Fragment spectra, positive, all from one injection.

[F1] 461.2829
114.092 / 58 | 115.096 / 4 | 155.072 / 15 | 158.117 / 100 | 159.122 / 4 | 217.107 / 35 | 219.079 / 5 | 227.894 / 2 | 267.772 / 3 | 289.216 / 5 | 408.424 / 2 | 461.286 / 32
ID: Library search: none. Formula candidates: C26H41N2O3S+ (score 0.17, explains 84%). Observed at 39 s.

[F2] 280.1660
86.097 / 100 <C5H12N+> | 87.100 / 7 | 89.060 / 5 | 99.044 / 6 <C5H7O2+> | 101.060 / 28 <C5H9O2+> | 107.071 / 3 | 111.044 / 4 | 114.092 / 54 <C6H12NO+> | 115.095 / 4 | 132.102 / 62 <C6H14NO2+> | 133.106 / 4 | 148.063 / 3 | 149.023 / 3 | 149.071 / 5 <C8H9N2O+> | 155.070 / 27 | 156.073 / 2 | 158.117 / 73 <C8H16NO2+> | 159.121 / 5 | 173.081 / 8 | 193.097 / 4 <C10H13N2O2+> | 217.107 / 9 | 219.076 / 12 | 222.142 / 3 | 234.160 / 5 <C13H20N3O+> | 237.087 / 6 | 245.186 / 3 | 261.133 / 8 | 265.166 / 3
ID: C14H22N3O3+; most likely C14H21N3O3 as [M+H]+. No structure assigned. Class: Carboxylic acids and derivatives. Observed at 138 s.

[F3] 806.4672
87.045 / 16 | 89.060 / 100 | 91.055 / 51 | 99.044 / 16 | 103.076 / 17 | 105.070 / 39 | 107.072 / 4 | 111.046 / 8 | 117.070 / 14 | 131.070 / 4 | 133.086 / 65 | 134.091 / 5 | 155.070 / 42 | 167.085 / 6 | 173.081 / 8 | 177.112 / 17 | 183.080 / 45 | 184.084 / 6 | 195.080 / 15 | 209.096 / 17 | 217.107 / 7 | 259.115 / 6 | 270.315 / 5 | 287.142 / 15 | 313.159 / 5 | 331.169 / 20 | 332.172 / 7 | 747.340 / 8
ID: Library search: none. No formula scored well. By mass alone: 89.060 C4H9O2+, 87.045 C4H7O2+. Observed at 358 s.

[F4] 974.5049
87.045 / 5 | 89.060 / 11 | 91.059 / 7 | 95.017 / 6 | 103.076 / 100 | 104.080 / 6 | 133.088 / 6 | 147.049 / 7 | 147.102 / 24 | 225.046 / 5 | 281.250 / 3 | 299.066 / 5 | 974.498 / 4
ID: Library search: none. No formula scored well. By mass alone: 89.060 C4H9O2+, 87.045 C4H7O2+. Observed at 637 s.

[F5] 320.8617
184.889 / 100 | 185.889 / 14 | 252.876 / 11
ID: Likely inorganic or metal-containing ion. Observed at 651 s.

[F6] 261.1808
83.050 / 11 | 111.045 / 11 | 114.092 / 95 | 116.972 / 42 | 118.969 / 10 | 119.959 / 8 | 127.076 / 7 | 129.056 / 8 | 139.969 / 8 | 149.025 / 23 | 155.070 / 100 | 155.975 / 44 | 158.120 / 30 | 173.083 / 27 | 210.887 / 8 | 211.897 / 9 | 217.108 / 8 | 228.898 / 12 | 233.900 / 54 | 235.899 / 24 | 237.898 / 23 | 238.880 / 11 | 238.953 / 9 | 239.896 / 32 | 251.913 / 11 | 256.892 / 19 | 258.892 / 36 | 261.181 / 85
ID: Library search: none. No formula scored well. By mass alone: 158.120 C8H16NO2+. Observed at 654 s.

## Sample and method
Organism or sample type: Homo sapiens
Mass spectrometer: Q Exactive
Preparation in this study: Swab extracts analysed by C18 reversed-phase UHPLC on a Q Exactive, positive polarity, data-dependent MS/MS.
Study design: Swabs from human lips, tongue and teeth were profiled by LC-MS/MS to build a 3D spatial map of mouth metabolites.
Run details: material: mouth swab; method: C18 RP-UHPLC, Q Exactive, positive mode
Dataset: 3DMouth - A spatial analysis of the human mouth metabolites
